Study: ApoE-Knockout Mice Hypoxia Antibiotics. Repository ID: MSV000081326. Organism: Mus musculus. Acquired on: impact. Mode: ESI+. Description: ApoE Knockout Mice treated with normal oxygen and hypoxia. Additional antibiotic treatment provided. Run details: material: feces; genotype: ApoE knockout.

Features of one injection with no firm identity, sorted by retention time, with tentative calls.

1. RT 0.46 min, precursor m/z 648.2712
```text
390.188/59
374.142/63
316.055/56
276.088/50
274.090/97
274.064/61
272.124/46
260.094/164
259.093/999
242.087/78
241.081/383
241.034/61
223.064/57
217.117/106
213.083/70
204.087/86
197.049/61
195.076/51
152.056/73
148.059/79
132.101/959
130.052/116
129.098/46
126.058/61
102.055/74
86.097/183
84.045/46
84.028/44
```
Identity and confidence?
Small ions: 102.055 C4H8NO2+, 86.097 C5H12N+. Often a marker: 86.097 (leucine or isoleucine immonium); isomers are possible. No confident formula. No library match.

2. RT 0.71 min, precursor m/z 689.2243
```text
435.204/25
350.108/53
349.106/165
348.104/999 <C24H14NO2+>
304.149/36
300.123/27
292.102/37
274.093/95 <C11H16NO7+>
219.133/79 <C9H19N2O4+>
217.123/43 <C14H17O2+>
217.082/29
205.088/23
204.087/67 <C8H14NO5+>
197.047/51
186.078/63
179.033/29
173.075/60
172.072/788
168.066/23
167.034/107 <C8H7O4+>
159.030/50
141.017/31
138.054/42
131.033/26
128.046/63
126.080/84
121.030/35
113.022/44
```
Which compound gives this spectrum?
Tentative composition C25H41N2O20+. A better scan would help confirm this. Confidence 0.73.

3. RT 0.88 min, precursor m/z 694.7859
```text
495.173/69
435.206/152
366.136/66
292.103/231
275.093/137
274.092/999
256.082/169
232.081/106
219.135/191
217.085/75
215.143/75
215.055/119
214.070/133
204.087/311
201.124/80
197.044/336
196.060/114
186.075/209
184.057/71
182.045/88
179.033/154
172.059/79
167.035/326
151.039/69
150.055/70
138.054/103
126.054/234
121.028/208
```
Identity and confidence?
No confident formula. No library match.

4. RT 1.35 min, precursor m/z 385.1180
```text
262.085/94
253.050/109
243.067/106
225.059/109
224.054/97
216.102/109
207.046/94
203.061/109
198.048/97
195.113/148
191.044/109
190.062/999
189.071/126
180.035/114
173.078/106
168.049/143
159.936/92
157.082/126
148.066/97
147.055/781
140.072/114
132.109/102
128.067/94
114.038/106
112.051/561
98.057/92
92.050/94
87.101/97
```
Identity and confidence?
Small ions: 92.050 C6H6N+. No confident formula. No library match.

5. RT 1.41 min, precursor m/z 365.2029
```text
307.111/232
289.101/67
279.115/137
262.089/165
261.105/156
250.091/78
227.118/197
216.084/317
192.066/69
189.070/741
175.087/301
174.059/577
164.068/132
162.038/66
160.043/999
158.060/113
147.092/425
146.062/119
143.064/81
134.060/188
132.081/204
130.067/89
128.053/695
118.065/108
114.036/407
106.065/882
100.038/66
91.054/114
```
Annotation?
Small ions: 132.081 C9H10N+, 118.065 C8H8N+, 106.065 C7H8N+, 91.054 C7H7+. No confident formula. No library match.

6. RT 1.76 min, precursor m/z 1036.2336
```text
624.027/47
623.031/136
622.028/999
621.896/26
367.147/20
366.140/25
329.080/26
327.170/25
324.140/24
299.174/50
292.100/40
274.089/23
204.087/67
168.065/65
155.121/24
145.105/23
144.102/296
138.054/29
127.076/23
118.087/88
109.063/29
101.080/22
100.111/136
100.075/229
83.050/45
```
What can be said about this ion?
Small ions: 144.102 C7H14NO2+, 118.087 C5H12NO2+, 100.111 C6H14N+. No confident formula. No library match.

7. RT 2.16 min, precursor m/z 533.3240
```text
518.220/125
481.278/193
480.276/572 <C26H42NO5S+>
479.266/122
478.261/319
463.267/157
462.266/532 <C26H40NO4S+>
461.254/140
460.252/389 <C23H40O7S+•>
356.267/79
355.263/381 <C24H35O2+>
338.253/152
337.252/590
336.241/143
335.236/388
319.242/141
309.255/94 <C18H33N2O2+>
227.143/114 <C16H19O+>
208.064/389 <C7H14NO4S+>
199.149/147 <C15H19+>
189.128/83 <C13H17O+>
185.133/110 <C14H17+>
173.133/130 <C13H17+>
161.133/241 <C12H17+>
159.117/237 <C12H15+>
157.101/123 <C12H13+>
147.116/137 <C11H15+>
126.022/999 <C2H8NO3S+>
```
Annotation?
Tentatively taurohyocholic acid, CC(CCC(=O)NCCS(=O)(=O)O)C1CCC2C3C(O)C(O)C4CC(O)CCC4(C)C3CCC12C (C26H45NO7S, [M+NH4]+). Likely class: Steroids and steroid derivatives. Confidence 0.65.
Structure candidates for C26H45NO7S [M+NH4]+, most likely first: taurohyocholic acid, CC(CCC(=O)NCCS(=O)(=O)O)C1CCC2C3C(O)C(O)C4CC(O)CCC4(C)C3CCC12C, p=65%; CC(CCC(=O)NCCS(=O)(=O)O)C1CCC2C3(O)CCC4CC(O)CCC4(C)C3CC(O)C12C, p=5%; not listed, p=30%

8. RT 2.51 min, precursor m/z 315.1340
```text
297.182/73
269.191/56
269.128/59 <C16H17N2O2+>
257.174/223
253.196/62
215.085/57
213.113/55
211.148/70 <C16H19+>
197.132/93 <C15H17+>
195.114/64 <C10H15N2O2+>
186.116/56
185.109/67
173.073/55
170.102/55
169.101/64 <C13H13+>
159.122/76
157.101/57 <C12H13+>
155.146/50
149.096/97 <C10H13O+>
149.060/57 <C9H9O2+>
144.102/321 <C7H14NO2+>
132.082/56
131.086/54 <C10H11+>
129.075/87
119.089/83
103.076/57 <C5H11O2+>
86.031/123
85.028/999 <C4H5O2+>
```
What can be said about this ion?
Tentative composition C17H19N2O4+. Confidence 0.54.

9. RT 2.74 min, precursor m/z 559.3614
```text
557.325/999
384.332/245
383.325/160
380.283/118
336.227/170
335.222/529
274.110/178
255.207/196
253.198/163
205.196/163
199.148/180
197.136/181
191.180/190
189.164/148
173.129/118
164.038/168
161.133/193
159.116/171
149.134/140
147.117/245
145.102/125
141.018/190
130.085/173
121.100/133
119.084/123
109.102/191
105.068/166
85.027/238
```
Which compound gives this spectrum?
Tentative composition C33H51O7+. Some main peaks are unassigned, so the spectrum may be mixed.

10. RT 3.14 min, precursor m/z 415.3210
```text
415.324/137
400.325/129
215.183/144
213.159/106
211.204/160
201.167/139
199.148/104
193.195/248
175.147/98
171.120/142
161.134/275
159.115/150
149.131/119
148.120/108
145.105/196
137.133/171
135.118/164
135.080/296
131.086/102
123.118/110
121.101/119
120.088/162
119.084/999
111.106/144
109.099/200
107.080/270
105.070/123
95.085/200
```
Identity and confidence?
Ion formula C27H43O3+; adduct and structure open. Some main peaks are unassigned, so the spectrum may be mixed.

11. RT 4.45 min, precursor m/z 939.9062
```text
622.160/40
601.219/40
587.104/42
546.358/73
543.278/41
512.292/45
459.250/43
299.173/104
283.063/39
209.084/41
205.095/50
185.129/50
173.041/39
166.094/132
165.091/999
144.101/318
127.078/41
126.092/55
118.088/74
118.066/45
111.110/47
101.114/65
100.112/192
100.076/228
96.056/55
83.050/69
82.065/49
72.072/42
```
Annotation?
Small ions: 126.092 C7H12NO+, 100.112 C6H14N+, 83.050 C5H7O+. No confident formula. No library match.

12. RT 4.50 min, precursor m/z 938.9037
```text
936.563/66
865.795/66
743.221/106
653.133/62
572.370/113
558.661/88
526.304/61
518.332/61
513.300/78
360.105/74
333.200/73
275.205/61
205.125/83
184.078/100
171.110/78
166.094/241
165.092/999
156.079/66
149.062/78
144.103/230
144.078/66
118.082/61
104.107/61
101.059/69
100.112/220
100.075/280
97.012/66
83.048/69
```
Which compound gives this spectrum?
Small ions: 104.107 C5H14NO+, 100.112 C6H14N+. No confident formula. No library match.

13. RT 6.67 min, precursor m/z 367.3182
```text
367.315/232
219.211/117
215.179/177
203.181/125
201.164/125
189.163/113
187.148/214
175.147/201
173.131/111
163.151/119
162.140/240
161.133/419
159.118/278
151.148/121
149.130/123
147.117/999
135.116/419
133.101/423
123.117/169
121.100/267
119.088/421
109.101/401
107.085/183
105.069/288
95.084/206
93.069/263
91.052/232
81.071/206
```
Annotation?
Small ions: 161.133 C12H17+, 159.118 C12H15+, 151.148 C11H19+, 147.117 C11H15+, 135.116 C10H15+, 133.101 C10H13+, 123.117 C9H15+, 109.101 C8H13+, 81.071 C6H9+. No confident formula. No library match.

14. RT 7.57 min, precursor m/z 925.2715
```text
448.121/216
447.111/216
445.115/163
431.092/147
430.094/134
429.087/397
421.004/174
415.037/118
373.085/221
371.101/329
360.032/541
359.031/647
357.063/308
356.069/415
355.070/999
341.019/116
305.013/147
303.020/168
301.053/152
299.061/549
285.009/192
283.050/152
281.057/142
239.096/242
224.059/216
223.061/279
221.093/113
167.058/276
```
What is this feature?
Reads as siloxane background ion. Confidence 0.95.
